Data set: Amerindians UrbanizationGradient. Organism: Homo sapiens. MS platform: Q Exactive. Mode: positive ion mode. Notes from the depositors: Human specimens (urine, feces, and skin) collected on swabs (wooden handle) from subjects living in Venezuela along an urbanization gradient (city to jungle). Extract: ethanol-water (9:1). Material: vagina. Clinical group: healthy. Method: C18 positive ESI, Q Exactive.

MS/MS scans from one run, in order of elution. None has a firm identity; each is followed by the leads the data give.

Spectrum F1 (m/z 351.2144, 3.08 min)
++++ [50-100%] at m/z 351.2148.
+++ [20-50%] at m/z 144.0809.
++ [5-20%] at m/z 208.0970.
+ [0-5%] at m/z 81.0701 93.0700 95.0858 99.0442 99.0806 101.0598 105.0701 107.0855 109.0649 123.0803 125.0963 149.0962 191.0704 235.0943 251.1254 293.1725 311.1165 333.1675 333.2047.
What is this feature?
Ion formula probably C20H31O5+. A better scan would help confirm this.

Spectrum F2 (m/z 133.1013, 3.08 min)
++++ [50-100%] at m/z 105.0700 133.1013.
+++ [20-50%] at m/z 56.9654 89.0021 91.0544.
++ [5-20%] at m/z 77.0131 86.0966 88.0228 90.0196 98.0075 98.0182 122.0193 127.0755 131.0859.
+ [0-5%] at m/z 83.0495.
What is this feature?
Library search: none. No confident formula. Losses from the precursor: C2H4 to 105.0700, C3H6 to 91.0544. Low-mass fragments fit 131.0859 C10H11+, 105.0700 C8H9+, 91.0544 C7H7+. Possible markers: 91.0544 (benzyl or tropylium).

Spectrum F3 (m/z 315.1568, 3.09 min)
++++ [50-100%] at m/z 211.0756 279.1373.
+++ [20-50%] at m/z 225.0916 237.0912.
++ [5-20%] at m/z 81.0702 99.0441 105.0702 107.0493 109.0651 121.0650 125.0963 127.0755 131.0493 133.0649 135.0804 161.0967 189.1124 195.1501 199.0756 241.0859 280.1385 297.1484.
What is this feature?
The ion is C17H24NaO4+. Another ion of the same compound would help confirm this.
